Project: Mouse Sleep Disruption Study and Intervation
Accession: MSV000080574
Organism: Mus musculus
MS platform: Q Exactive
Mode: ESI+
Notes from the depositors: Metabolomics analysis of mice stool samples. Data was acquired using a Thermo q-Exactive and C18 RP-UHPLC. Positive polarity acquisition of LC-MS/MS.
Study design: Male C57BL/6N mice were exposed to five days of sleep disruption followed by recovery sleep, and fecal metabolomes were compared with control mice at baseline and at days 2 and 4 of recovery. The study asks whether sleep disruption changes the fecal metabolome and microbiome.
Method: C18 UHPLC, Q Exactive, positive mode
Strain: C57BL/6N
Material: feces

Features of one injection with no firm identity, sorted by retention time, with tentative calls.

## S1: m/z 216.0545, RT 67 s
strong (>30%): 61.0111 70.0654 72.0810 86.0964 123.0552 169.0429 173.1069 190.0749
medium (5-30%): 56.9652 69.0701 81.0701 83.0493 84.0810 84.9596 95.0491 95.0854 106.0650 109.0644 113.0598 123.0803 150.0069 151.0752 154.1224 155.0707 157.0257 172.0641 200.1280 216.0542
Losses from the precursor: CO2 to 172.0641. By mass alone: 155.0707 C8H11O3+, 106.0650 C7H8N+, 84.0810 C5H10N+, 81.0701 C6H9+, 72.0810 C4H10N+, 70.0654 C4H8N+, 69.0701 C5H9+. Commonly read as 70.0654 (proline immonium), though other structures fit.

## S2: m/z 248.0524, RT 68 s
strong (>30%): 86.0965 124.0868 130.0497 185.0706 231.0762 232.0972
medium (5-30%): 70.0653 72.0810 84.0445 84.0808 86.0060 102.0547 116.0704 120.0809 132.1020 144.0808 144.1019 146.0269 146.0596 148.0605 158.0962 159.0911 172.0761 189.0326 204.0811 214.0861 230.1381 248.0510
By mass alone: 130.0497 C5H8NO3+, 120.0809 C8H10N+, 102.0547 C4H8NO2+, 84.0445 C4H6NO+, 70.0653 C4H8N+. Commonly read as 120.0809 (phenylalanine immonium), 84.0445 (glutamate or glutamine fragment), though other structures fit.

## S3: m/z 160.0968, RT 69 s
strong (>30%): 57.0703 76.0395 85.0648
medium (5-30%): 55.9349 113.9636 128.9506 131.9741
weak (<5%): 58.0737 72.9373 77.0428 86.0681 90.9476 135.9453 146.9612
C7H14NO3+; most likely C7H13NO3 as [M+H]+. No structure assigned. Class: Carboxylic acids and derivatives. A better scan would help confirm this. Confidence 0.93.
Candidates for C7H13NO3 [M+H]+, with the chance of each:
- 28% Gly-C5:0, CCCCC(=O)NCC(=O)O
- 13% Isovalerylglycine, CC(C)CC(=O)NCC(=O)O
- 4% 2-methylbutyrylglycine, CCC(C)C(=O)NCC(=O)O
- 55% something else
Assigned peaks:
- 57.0703: C4H9+ loss of C3H5NO3
- 76.0395: C2H6NO2+ loss of C5H8O
- 85.0648: C5H9O+ loss of C2H5NO2

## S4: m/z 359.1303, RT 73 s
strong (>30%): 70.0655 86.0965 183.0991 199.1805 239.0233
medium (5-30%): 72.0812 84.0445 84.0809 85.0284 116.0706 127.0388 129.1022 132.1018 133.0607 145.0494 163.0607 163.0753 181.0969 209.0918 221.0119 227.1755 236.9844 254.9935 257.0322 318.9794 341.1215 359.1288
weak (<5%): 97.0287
Losses from the precursor: C6H8O6 to 183.0991. By mass alone: 116.0706 C5H10NO2+, 86.0965 C5H12N+, 85.0284 C4H5O2+, 84.0809 C5H10N+, 84.0445 C4H6NO+, 72.0812 C4H10N+, 70.0655 C4H8N+. Commonly read as 86.0965 (leucine or isoleucine immonium), 70.0655 (proline immonium), though other structures fit.

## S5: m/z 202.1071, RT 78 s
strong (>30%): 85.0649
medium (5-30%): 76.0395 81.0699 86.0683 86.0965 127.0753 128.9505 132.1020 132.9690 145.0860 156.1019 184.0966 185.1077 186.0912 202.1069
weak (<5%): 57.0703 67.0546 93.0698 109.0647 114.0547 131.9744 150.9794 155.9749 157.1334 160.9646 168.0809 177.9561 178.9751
C9H16NO4+; most likely C9H15NO4 as [M+H]+. No structure assigned. Class: Carboxylic acids and derivatives. Confidence 0.90.
Candidates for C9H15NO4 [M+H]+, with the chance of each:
- 11% 2-[[2-(oxan-2-yl)acetyl]amino]acetic acid, O=C(O)CNC(=O)CC1CCCCO1
- 3% CCCCC(O)=CC(=O)NCC(=O)O (in silico)
- 86% something else
Assigned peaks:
- 67.0546: C5H7+ loss of C4H9NO4
- 76.0395: C2H6NO2+ loss of C7H10O2
- 81.0699: C6H9+ loss of C3H7NO4
- 85.0649: C5H9O+ loss of C4H7NO3
- 86.0965: C5H12N+ loss of C4H4O4
- 109.0647: C7H9O+ loss of C2H7NO3
- 127.0753: C7H11O2+ loss of C2H5NO2
- 132.1020: C6H14NO2+ loss of C3H2O2
- 145.0860: C7H13O3+ loss of C2H3NO
- 156.1019: C8H14NO2+ loss of CH2O2
- 184.0966: C9H14NO3+ loss of H2O
- 202.1069: precursor

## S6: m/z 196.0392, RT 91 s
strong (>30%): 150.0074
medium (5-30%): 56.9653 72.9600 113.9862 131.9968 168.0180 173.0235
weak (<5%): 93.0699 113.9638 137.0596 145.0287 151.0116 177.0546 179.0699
Probably not a sample metabolite as such: calcium adduct ion, CaC6H10N3O2+. Confidence 0.55.

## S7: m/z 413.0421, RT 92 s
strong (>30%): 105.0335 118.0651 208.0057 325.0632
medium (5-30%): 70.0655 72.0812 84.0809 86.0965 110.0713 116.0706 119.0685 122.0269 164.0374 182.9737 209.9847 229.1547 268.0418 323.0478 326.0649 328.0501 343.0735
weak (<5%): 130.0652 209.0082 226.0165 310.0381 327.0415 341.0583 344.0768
Probably not a sample metabolite as such: iron adduct ion, FeC18H17N2O6+. Confidence 0.65.

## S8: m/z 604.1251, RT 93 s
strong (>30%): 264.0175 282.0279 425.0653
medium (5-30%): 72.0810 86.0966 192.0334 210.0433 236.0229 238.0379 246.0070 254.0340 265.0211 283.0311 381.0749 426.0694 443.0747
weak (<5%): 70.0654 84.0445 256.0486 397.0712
By mass alone: 86.0966 C5H12N+, 72.0810 C4H10N+.

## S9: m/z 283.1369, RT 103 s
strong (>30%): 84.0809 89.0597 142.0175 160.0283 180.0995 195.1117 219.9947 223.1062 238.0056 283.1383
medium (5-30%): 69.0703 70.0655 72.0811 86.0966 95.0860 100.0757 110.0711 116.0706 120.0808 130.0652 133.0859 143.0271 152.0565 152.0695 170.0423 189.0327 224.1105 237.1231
By mass alone: 116.0706 C5H10NO2+, 95.0860 C7H11+, 89.0597 C4H9O2+, 86.0966 C5H12N+, 84.0809 C5H10N+, 72.0811 C4H10N+, 70.0655 C4H8N+, 69.0703 C5H9+. Commonly read as 89.0597 (polyethylene glycol unit), 86.0966 (leucine or isoleucine immonium), 84.0809 (lysine or pipecolate immonium), though other structures fit.

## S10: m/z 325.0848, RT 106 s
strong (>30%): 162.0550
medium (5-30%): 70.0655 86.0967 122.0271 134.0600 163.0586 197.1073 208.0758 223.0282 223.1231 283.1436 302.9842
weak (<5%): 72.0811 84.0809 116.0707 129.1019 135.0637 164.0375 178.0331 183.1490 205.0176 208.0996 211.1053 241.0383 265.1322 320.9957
C14H17N2O5S+; most likely C14H16N2O5S as [M+H]+. No structure assigned. Confidence 0.85.
Assigned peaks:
- 70.0655: C4H8N+
- 86.0967: C5H12N+
- 122.0271: C3H8NO2S+
- 134.0600: C8H8NO+ loss of C6H9NO4S
- 162.0550: C9H8NO2+ loss of C5H9NO3S
- 197.1073: C13H13N2+ loss of CH4O5S
- 223.0282: C10H9NO3S+•

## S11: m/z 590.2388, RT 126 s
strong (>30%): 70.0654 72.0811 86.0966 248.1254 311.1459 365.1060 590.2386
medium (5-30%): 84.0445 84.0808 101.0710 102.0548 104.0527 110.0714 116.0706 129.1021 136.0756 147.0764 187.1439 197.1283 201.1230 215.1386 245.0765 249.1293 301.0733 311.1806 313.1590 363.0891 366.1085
By mass alone: 116.0706 C5H10NO2+, 102.0548 C4H8NO2+, 101.0710 C4H9N2O+, 86.0966 C5H12N+, 84.0808 C5H10N+, 84.0445 C4H6NO+, 72.0811 C4H10N+, 70.0654 C4H8N+. Commonly read as 86.0966 (leucine or isoleucine immonium), 84.0445 (glutamate or glutamine fragment), 70.0654 (proline immonium), though other structures fit.

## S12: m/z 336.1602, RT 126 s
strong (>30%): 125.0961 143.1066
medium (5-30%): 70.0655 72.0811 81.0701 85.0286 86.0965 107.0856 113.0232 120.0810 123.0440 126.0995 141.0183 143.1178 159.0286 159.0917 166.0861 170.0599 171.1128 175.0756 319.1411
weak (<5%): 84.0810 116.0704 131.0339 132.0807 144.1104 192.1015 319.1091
Best ion formula, uncertain: C13H26N3O5S+. This spectrum alone may not be enough to confirm it. Confidence 0.56.
Assigned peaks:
- 70.0655: C4H8N+
- 72.0811: C4H10N+
- 81.0701: C6H9+
- 84.0810: C5H10N+
- 85.0286: C4H5O2+
- 86.0965: C5H12N+
- 107.0856: C8H11+
- 113.0232: C5H5O3+
- 116.0704: C5H10NO2+
- 120.0810: C8H10N+
- 123.0440: C7H7O2+
- 125.0961: C8H13O+
- 132.0807: C9H10N+
- 141.0183: C6H5O4+ loss of C7H21N3OS
- 143.1066: C8H15O2+ loss of C5H11N3O3S
- 143.1178: C7H15N2O+ loss of C6H11NO4S
- 159.0286: C6H7O5+ loss of C7H19N3S
- 159.0917: C10H11N2+ loss of C3H15NO5S
- 166.0861: C9H12NO2+ loss of C4H14N2O3S
- 171.1128: C8H15N2O2+ loss of C5H11NO3S
- 175.0756: C11H11O2+ loss of C2H15N3O3S
- 192.1015: C11H14NO2+ loss of C2H12N2O3S

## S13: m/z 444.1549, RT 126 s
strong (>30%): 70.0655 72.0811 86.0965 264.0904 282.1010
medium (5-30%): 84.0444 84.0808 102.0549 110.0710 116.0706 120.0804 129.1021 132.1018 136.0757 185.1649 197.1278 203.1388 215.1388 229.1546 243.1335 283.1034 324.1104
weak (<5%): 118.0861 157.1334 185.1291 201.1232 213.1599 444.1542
Losses from the precursor: C6H10O5 to 282.1010, C6H12O6 to 264.0904. By mass alone: 120.0804 C8H10N+, 116.0706 C5H10NO2+, 102.0549 C4H8NO2+, 86.0965 C5H12N+, 84.0808 C5H10N+, 84.0444 C4H6NO+, 72.0811 C4H10N+, 70.0655 C4H8N+. Commonly read as 86.0965 (leucine or isoleucine immonium), 70.0655 (proline immonium), though other structures fit. Tentative formulas, best first: C25H22N3O5+ (score 0.14, explains 96%).

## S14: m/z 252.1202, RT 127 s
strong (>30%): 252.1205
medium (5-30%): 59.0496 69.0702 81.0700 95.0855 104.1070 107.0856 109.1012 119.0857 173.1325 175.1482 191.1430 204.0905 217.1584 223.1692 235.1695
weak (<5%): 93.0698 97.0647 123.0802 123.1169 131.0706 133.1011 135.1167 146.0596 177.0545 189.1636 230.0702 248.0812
C11H19NNaO4+; most likely C11H19NO4 as [M+Na]+. No structure assigned. Class: Carboxylic acids and derivatives. This ion alone may not settle the call. Confidence 0.88.
Assigned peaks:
- 59.0496: C3H7O+ loss of C8H12NNaO3
- 69.0702: C5H9+ loss of C6H10NNaO4
- 81.0700: C6H9+ loss of C5H10NNaO4
- 93.0698: C7H9+ loss of C4H10NNaO4
- 95.0855: C7H11+ loss of C4H8NNaO4
- 97.0647: C6H9O+ loss of C5H10NNaO3
- 104.1070: C5H14NO+ loss of C6H5NaO3
- 107.0856: C8H11+ loss of C3H8NNaO4
- 109.1012: C8H13+ loss of C3H6NNaO4
- 119.0857: C9H11+ loss of C2H8NNaO4
- 123.0802: C8H11O+ loss of C3H8NNaO3
- 123.1169: C9H15+ loss of C2H4NNaO4
- 131.0706: C6H11O3+ loss of C5H8NNaO
- 133.1011: C10H13+ loss of CH6NNaO4
- 135.1167: C10H15+ loss of CH4NNaO4
- 146.0596: C9H8NO+ loss of C2H11NaO3
- 252.1205: precursor

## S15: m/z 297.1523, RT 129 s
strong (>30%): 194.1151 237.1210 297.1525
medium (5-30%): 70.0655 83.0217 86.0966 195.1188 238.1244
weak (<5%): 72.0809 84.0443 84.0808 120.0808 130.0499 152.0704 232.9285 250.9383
By mass alone: 130.0499 C5H8NO3+, 86.0966 C5H12N+, 70.0655 C4H8N+.
